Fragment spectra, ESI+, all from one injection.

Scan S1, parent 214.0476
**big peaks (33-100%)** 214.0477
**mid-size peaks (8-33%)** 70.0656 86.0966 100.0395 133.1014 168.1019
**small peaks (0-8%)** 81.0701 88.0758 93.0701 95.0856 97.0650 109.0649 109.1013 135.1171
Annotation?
Ion formula probably C10H9NNaO3+. Another ion of the same compound would help confirm this. It comes off at 137 s.

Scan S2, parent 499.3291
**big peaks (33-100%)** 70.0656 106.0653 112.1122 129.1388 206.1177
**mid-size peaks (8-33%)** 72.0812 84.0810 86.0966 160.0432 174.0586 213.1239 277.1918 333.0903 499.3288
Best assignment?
Ion formula probably C28H43N4O4+. Estimated probability 0.59. It comes off at 137 s.
Peak formulas, by exact mass: m/z 70.0656 C4H8N+; m/z 72.0812 C4H10N+; m/z 84.0810 C5H10N+; m/z 86.0966 C5H12N+; m/z 106.0653 C7H8N+; m/z 112.1122 C7H14N+; m/z 129.1388 C7H17N2+; m/z 206.1177 C12H16NO2+; m/z 213.1239 C10H17N2O3+; m/z 277.1918 C16H25N2O2+; m/z 499.3288 C28H43N4O4+ (precursor)
Ranked candidates for C28H42N4O4 [M+H]+: O=C(CCc1ccccc1O)NCCCNCCCCNCCCNC(=O)CCc1ccccc1O, p=0.11; NCCCN(CCCCN(CCCN)C(=O)CCc1ccc(O)cc1)C(=O)CCc1ccc(O)cc1 (in silico), p=0.05; NCCCNCCCCN(CCCNC(=O)CCc1ccc(O)cc1)C(=O)CCc1ccc(O)cc1 (in silico), p=0.03; other, p=0.81

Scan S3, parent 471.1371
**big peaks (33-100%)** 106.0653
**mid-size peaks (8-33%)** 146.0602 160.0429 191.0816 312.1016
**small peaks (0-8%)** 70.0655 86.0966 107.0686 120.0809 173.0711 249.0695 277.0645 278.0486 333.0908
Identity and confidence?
C19H27N4O6S2+; most likely C19H26N4O6S2 as [M+H]+. No structure assigned. Estimated probability 0.86. It comes off at 136 s.
Peak formulas, by exact mass: m/z 70.0655 C4H8N+; m/z 86.0966 C5H12N+; m/z 106.0653 C7H8N+; m/z 120.0809 C8H10N+; m/z 146.0602 C9H8NO+; m/z 160.0429 C6H10NO2S+; m/z 173.0711 C10H9N2O+; m/z 191.0816 C10H11N2O2+; m/z 249.0695 C12H13N2O2S+; m/z 312.1016 C13H18N3O4S+
Ranked candidates for C19H26N4O6S2 [M+H]+: CC1(C)SC(C(NC(=O)C(N)c2ccccc2)C(=O)NC(CS)C(=O)O)NC1C(=O)O (in silico), p=0.19; other, p=0.81

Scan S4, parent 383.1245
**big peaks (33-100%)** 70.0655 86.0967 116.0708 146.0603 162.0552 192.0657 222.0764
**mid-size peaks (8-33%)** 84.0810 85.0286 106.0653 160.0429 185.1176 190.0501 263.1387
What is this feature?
Possibly a dimer of the ion at 192.0657. Ranked ion formulas (unconfirmed): C20H19N2O6+ (score 0.83, explains 93%). Top candidate: [M+H]+ of C20H18N2O6. If C20H19N2O6+: peaks explained: 222.0764 C11H12NO4+, 192.0657 C10H10NO3+, 190.0501 C10H8NO3+, 162.0552 C9H8NO2+, 146.0603 C9H8NO+, 116.0708 C5H10NO2+, 106.0653 C7H8N+, 85.0286 C4H5O2+, 84.0810 C5H10N+, 70.0655 C4H8N+. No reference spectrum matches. It comes off at 137 s.

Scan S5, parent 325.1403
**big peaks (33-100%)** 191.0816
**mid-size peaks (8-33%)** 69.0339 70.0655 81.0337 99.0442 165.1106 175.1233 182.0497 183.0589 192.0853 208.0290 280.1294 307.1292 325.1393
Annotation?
[M+H]+ of C15H20N2O6; a weak lead is Quinoxalinedione + 2Methyl +, Cc1cc2[nH]c(=O)c(=O)n(CC(O)C(O)C(O)CO)c2cc1C or something close to it. A better scan would help confirm this. Estimated probability 0.69. It comes off at 138 s.
Peak formulas, by exact mass: m/z 69.0339 C4H5O+; m/z 70.0655 C4H8N+; m/z 81.0337 C5H5O+; m/z 99.0442 C5H7O2+; m/z 175.1233 C11H15N2+; m/z 191.0816 C10H11N2O2+; m/z 307.1292 C15H19N2O5+ loss of H2O; m/z 325.1393 C15H21N2O6+ (precursor)
Ranked candidates for C15H20N2O6 [M+H]+: Quinoxalinedione + 2Methyl +, Cc1cc2[nH]c(=O)c(=O)n(CC(O)C(O)C(O)CO)c2cc1C, p=0.32; Cc1cc2[nH]c(=O)c(=O)n(C(O)C(O)C(O)CCO)c2cc1C (in silico), p=0.03; other, p=0.65

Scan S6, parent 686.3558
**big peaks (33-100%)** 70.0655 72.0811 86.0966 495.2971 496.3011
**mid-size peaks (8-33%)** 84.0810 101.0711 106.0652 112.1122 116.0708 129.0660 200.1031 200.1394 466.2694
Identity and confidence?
Low-mass fragments fit 129.0660 C5H9N2O2+, 116.0708 C5H10NO2+, 112.1122 C7H14N+, 106.0652 C7H8N+, 101.0711 C4H9N2O+, 86.0966 C5H12N+, 84.0810 C5H10N+, 72.0811 C4H10N+, 70.0655 C4H8N+. Ranked ion formulas (unconfirmed): C38H48N5O7+ (score 0.08, explains 97%). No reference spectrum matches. It comes off at 137 s.

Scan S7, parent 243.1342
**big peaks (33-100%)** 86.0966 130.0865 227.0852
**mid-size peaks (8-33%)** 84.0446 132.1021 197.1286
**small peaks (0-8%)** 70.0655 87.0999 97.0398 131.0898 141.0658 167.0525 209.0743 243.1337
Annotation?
Ion formula probably C11H19N2O4+. May be an in-source fragment. Estimated probability 0.83. It comes off at 135 s.
Peak formulas, by exact mass: m/z 70.0655 C4H8N+; m/z 84.0446 C4H6NO+; m/z 86.0966 C5H12N+; m/z 130.0865 C6H12NO2+; m/z 132.1021 C6H14NO2+; m/z 197.1286 C10H17N2O2+ loss of CH2O2; m/z 243.1337 C11H19N2O4+ (precursor)

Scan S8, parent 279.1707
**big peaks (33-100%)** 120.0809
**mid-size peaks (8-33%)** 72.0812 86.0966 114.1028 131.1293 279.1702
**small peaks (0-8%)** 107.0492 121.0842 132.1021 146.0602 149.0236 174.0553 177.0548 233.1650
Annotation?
[M+H]+ of C15H22N2O3; a weak lead is Phenylalanylisoleucine, CCC(C)C(NC(=O)C(N)Cc1ccccc1)C(=O)O or something close to it. Class: Carboxylic acids and derivatives. Estimated probability 0.64. It comes off at 138 s.
Peak formulas, by exact mass: m/z 72.0812 C4H10N+; m/z 86.0966 C5H12N+; m/z 107.0492 C7H7O+; m/z 120.0809 C8H10N+; m/z 146.0602 C9H8NO+; m/z 149.0236 C8H5O3+; m/z 177.0548 C10H9O3+; m/z 233.1650 C14H21N2O+ loss of CH2O2; m/z 279.1702 C15H23N2O3+ (precursor)
Ranked candidates for C15H22N2O3 [M+H]+: Phenylalanylisoleucine, CCC(C)C(NC(=O)C(N)Cc1ccccc1)C(=O)O, p=0.06; COC(=O)C(NC(=O)C(N)Cc1ccccc1)C(C)C (in silico), p=0.06; CC(C)C(CC(=O)O)NC(=O)C(N)Cc1ccccc1, p=0.05; H-Phe-Leu-OH, CC(C)CC(NC(=O)C(N)Cc1ccccc1)C(=O)O, p=0.04; other, p=0.79

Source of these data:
Species: Mus musculus
Mass spectrometer: Q Exactive
Preparation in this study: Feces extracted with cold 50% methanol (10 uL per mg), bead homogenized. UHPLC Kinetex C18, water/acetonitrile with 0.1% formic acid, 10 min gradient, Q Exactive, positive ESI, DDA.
Method: C18 positive mode DDA Q Exactive
Material: feces
Project: Maternal Infant Mouse Antibiotics
Tags: antibiotics, milk
